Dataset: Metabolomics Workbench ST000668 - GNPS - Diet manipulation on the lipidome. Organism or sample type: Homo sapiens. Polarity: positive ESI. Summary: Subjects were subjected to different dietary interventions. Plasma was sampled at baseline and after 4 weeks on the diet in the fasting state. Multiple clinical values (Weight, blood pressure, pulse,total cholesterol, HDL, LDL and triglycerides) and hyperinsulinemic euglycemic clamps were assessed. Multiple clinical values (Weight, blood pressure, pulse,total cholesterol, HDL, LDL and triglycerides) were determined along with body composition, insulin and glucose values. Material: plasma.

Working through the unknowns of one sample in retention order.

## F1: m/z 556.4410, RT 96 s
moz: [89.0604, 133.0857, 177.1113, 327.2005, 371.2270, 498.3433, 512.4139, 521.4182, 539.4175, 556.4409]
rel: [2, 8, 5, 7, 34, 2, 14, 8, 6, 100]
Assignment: [M+NH4]+ of C28H58O9; a weak lead is Octaethylene glycol monododecyl ether, CCCCCCCCCCCCOCCOCCOCCOCCOCCOCCOCCOCCO or something close to it. Likely class: Organooxygen compounds. Confidence 0.57.
Structure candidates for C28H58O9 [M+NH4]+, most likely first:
  Octaethylene glycol monododecyl ether, CCCCCCCCCCCCOCCOCCOCCOCCOCCOCCOCCOCCO 0.57
  CCCCCCCCCCC(C)OCCOCCOCCOCCOCCOCCOCCOCCO (in silico) 0.03
  something else 0.40
Peak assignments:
  556.4409 precursor
  539.4175 C28H59O9+ (NH3 lost)
  371.2270 C16H35O9+ (C12H27N lost)
  327.2005 C14H31O8+
  177.1113 C8H17O4+
  133.0857 C6H13O3+
  89.0604 C4H9O2+

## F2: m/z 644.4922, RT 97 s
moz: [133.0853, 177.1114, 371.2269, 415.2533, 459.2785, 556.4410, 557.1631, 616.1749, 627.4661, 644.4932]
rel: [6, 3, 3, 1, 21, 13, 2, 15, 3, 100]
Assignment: C32H70NO11+; most likely C32H66O11 as [M+NH4]+. No structure assigned. Confidence 0.75.
Structure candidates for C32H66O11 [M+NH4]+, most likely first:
  CCCCCCCCCCCCOCCOCCOCCOCCOCCOCCOCCOCCOCCOCCO 0.45
  something else 0.55
Peak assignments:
  644.4932 precursor
  627.4661 C32H67O11+ (NH3 lost)
  459.2785 C20H43O11+ (C12H27N lost)
  415.2533 C18H39O10+
  371.2269 C16H35O9+
  177.1114 C8H17O4+
  133.0853 C6H13O3+

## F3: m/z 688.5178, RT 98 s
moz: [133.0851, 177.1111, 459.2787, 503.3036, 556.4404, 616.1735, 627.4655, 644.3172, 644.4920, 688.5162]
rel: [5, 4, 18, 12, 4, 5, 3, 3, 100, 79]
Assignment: Best ion formula, uncertain: C34H74NO12+. This scan alone may not settle the call.

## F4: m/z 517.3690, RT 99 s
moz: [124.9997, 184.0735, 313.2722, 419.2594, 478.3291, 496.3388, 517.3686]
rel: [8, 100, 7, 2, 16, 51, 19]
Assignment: Formula candidates: C26H54NaO8+ (100% of fragment height).

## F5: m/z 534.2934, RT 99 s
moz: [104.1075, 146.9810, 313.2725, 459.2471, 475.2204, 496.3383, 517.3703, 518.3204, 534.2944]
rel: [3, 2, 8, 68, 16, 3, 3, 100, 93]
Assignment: Best ion formula, uncertain: C24H50KNO7P+. This scan alone may not settle the call.

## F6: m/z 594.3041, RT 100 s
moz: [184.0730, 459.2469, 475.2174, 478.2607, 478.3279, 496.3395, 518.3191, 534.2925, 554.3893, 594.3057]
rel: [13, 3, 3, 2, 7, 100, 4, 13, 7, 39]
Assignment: Best ion formula, uncertain: C29H49NNaO8S+. Confidence 0.50.
Peak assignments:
  594.3057 precursor
  496.3395 C29H47NNaO4+ (H2O4S lost)
  184.0730 C10H11NNaO+

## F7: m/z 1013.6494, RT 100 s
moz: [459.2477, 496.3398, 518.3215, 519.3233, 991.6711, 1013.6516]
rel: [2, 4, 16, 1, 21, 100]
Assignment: Best ion formula, uncertain: C48H100N2NaO14P2+.

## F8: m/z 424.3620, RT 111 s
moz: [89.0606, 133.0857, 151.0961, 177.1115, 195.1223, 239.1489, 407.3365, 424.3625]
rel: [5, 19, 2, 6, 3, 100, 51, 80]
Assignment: [M+NH4]+ of C22H46O6; probably Laureth-5, CCCCCCCCCCCCOCCOCCOCCOCCOCCO or a near isomer. Likely class: Organooxygen compounds. Confidence 0.78.
Structure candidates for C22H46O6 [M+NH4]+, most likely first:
  Laureth-5, CCCCCCCCCCCCOCCOCCOCCOCCOCCO 0.78
  CCCCCCCCCCC(C)OCCOCCOCCOCCOCCO 0.04
  something else 0.18
Peak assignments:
  424.3625 precursor
  407.3365 C22H47O6+ (NH3 lost)
  239.1489 C10H23O6+ (C12H27N lost)

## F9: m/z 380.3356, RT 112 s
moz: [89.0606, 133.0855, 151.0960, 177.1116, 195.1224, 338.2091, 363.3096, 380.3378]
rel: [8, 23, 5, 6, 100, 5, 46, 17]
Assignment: [M+NH4]+ of C20H42O5; probably 3,6,9,12-Tetraoxatetracosan-1-ol, CCCCCCCCCCCCOCCOCCOCCOCCO or a near isomer. Likely class: Organooxygen compounds. Confidence 0.79.
Structure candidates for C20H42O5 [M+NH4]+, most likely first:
  3,6,9,12-Tetraoxatetracosan-1-ol, CCCCCCCCCCCCOCCOCCOCCOCCO 0.79
  2-[2-[2-[2-(3-methylundecoxy)ethoxy]ethoxy]ethoxy]ethanol, CCCCCCCCC(C)CCOCCOCCOCCOCCO 0.04
  something else 0.17
Peak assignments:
  380.3378 precursor
  363.3096 C20H43O5+ (NH3 lost)
  195.1224 C8H19O5+ (C12H27N lost)
  151.0960 C6H15O4+

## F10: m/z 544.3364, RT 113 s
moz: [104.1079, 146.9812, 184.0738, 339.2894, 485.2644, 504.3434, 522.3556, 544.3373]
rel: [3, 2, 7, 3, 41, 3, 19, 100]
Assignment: C26H52NNaO7P+; most likely C26H52NO7P as [M+Na]+. No structure assigned. Likely class: Glycerophospholipids. Confidence 0.99.
Peak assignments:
  544.3373 precursor
  485.2644 C23H43NaO7P+ (C3H9N lost)
  339.2894 C21H39O3+
  146.9812 C2H5NaO4P+
  104.1079 C5H14NO+

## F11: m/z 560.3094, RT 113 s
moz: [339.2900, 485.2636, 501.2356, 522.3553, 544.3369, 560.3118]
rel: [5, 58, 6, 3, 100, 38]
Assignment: Composition C26H52KNO7P+; not identified further. Another ion of the same compound would help confirm this. Much of the strong signal is not assigned to this ion.

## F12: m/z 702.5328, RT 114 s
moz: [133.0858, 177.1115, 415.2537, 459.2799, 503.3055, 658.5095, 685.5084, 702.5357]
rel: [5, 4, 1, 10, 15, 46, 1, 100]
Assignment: Best ion formula, uncertain: C35H76NO12+. This spectrum alone may not be enough to confirm it.

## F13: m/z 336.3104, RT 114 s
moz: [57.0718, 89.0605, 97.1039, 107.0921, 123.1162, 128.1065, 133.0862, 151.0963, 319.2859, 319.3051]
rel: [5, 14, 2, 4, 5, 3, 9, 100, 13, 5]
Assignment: [M+NH4]+ of C18H38O4; a weak lead is Triethylene Glycol Monododecyl Ether, CCCCCCCCCCCCOCCOCCOCCO or something close to it. Likely class: Organooxygen compounds. Confidence 0.68.
Structure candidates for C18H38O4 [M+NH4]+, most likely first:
  Triethylene Glycol Monododecyl Ether, CCCCCCCCCCCCOCCOCCOCCO 0.68
  2-[2-[2-(10-methylundecoxy)ethoxy]ethoxy]ethanol, CC(C)CCCCCCCCCOCCOCCOCCO 0.06
  2-[2-[2-(3-methylundecoxy)ethoxy]ethoxy]ethanol, CCCCCCCCC(C)CCOCCOCCOCCO 0.05
  2-[2-[2-(9-methylundecoxy)ethoxy]ethoxy]ethanol, CCC(C)CCCCCCCCOCCOCCOCCO 0.04
  2-[2-[2-(5-methylundecoxy)ethoxy]ethoxy]ethanol, CCCCCCC(C)CCCCOCCOCCOCCO 0.03
  something else 0.14
Peak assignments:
  319.2859 C18H39O4+ (NH3 lost)
  151.0963 C6H15O4+ (C12H27N lost)
  123.1162 C9H15+

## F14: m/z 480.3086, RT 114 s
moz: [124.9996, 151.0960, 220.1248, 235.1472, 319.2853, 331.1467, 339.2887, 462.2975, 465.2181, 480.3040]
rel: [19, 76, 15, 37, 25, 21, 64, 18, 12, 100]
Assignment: Best ion formula, uncertain: C23H47NO7P+. Likely class: Glycerophospholipids. Confidence 0.74.
Peak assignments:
  480.3040 precursor
  462.2975 C23H45NO6P+ (H2O lost)
  339.2887 C21H39O3+ (C2H8NO4P lost)
  319.2853 C18H39O4+ (C5H8NO3P lost)
  151.0960 C6H15O4+
  124.9996 C2H6O4P+

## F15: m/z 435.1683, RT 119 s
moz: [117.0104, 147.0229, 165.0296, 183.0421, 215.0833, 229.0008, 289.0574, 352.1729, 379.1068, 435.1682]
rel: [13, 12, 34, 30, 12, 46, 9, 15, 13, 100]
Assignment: C19H33O7P2+; most likely C19H32O7P2 as [M+H]+. No structure assigned.
